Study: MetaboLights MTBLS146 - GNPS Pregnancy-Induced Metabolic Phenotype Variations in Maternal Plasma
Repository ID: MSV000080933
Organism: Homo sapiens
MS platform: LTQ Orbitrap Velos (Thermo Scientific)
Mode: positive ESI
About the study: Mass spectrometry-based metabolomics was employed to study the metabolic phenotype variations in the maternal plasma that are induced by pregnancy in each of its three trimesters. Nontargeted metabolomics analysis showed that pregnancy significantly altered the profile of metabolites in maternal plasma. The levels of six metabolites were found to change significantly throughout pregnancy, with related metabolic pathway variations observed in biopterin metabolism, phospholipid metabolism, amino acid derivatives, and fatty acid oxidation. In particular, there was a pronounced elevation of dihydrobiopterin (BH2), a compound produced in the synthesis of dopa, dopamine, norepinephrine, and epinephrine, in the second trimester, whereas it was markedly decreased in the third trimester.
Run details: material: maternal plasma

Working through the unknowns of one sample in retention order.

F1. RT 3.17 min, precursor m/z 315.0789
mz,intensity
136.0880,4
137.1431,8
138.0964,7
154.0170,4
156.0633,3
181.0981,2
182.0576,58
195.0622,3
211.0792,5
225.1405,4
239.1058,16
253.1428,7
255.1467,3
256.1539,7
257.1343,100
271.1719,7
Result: Ion formula probably C10H16N2NaO8+. This scan alone may not settle the call. Much of the strong signal is not assigned to this ion.

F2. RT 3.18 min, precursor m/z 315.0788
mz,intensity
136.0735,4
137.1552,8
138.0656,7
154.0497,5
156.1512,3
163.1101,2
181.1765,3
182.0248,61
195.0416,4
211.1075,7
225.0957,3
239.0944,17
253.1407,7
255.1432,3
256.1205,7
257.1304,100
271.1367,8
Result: Ion formula probably C10H16N2NaO8+. This scan alone may not settle the call. Much of the strong signal is not assigned to this ion.

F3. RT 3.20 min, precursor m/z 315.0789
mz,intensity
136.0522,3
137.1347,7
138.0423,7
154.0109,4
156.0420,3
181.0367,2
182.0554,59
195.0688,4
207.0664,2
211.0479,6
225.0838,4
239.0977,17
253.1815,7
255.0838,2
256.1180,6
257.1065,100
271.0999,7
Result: Ion formula probably C10H16N2NaO8+. This scan alone may not settle the call. Much of the strong signal is not assigned to this ion.

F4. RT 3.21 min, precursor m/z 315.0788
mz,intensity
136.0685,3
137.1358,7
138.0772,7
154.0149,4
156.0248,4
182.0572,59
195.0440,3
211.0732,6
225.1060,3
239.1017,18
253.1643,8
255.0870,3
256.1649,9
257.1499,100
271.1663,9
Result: Ion formula probably C10H16N2NaO8+. This scan alone may not settle the call. Much of the strong signal is not assigned to this ion.

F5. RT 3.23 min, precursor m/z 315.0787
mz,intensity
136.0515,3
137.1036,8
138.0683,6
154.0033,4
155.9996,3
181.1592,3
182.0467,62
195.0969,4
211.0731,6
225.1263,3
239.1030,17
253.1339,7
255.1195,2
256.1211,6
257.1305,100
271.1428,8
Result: Composition C10H16N2NaO8+; not identified further. This scan alone may not settle the call. Much of the strong signal is not assigned to this ion.

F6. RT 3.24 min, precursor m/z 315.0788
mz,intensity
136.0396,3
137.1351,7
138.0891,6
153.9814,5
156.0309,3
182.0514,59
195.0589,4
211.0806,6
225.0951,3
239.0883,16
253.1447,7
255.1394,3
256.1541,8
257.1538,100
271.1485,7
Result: Composition C10H16N2NaO8+; not identified further. This scan alone may not settle the call. Much of the strong signal is not assigned to this ion.

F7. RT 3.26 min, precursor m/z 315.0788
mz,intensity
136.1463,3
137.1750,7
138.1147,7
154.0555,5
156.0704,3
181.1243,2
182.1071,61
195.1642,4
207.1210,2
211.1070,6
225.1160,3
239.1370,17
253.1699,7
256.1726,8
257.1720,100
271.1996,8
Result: Ion formula probably C10H16N2NaO8+. This scan alone may not settle the call. Much of the strong signal is not assigned to this ion.

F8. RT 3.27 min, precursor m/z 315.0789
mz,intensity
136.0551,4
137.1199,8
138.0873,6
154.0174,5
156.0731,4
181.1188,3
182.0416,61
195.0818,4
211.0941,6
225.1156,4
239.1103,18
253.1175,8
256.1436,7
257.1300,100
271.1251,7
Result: Ion formula probably C10H16N2NaO8+. Much of the strong signal is not assigned to this ion.

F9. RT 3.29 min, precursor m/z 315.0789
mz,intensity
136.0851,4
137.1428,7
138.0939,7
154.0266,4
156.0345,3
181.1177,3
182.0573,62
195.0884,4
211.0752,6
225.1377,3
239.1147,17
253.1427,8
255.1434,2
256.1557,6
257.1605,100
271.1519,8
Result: Ion formula probably C10H16N2NaO8+. This scan alone may not settle the call. Much of the strong signal is not assigned to this ion.

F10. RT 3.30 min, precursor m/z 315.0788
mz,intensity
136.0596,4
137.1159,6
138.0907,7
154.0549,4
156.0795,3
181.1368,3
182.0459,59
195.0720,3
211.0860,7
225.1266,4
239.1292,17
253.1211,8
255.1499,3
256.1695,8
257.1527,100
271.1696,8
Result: Composition C10H16N2NaO8+; not identified further. This scan alone may not settle the call. Much of the strong signal is not assigned to this ion.

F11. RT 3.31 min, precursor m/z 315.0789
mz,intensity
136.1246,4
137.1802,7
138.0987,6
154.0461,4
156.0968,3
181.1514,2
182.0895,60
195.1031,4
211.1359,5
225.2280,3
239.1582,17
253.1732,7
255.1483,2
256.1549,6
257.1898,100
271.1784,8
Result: Ion formula probably C10H16N2NaO8+. This scan alone may not settle the call. Much of the strong signal is not assigned to this ion.

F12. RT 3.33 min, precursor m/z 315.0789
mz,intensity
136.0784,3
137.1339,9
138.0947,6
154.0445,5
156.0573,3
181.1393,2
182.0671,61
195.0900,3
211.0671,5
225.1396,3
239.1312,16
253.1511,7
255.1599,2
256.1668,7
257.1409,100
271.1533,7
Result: Composition C10H16N2NaO8+; not identified further. This scan alone may not settle the call. Much of the strong signal is not assigned to this ion.

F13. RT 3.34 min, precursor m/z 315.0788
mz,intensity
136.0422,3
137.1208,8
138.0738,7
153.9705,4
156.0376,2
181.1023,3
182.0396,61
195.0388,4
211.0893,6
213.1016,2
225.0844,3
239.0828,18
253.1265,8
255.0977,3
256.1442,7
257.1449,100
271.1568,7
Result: Ion formula probably C10H16N2NaO8+. This scan alone may not settle the call. Much of the strong signal is not assigned to this ion.

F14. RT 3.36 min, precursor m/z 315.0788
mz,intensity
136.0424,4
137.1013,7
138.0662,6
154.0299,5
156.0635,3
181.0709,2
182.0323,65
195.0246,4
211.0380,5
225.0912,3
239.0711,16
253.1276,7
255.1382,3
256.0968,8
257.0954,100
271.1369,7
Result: Ion formula probably C10H16N2NaO8+. This scan alone may not settle the call. Much of the strong signal is not assigned to this ion.

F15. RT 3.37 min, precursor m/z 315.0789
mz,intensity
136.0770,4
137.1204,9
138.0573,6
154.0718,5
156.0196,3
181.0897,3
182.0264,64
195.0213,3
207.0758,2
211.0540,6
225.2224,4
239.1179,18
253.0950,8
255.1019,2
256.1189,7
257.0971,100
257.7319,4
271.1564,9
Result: Ion formula probably C10H16N2NaO8+. This scan alone may not settle the call. Much of the strong signal is not assigned to this ion.

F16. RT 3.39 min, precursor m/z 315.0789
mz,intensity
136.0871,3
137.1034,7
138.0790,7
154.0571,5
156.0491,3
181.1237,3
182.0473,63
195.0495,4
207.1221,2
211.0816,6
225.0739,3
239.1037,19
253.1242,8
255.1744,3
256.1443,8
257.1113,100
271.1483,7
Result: Ion formula probably C10H16N2NaO8+. This scan alone may not settle the call. Much of the strong signal is not assigned to this ion.
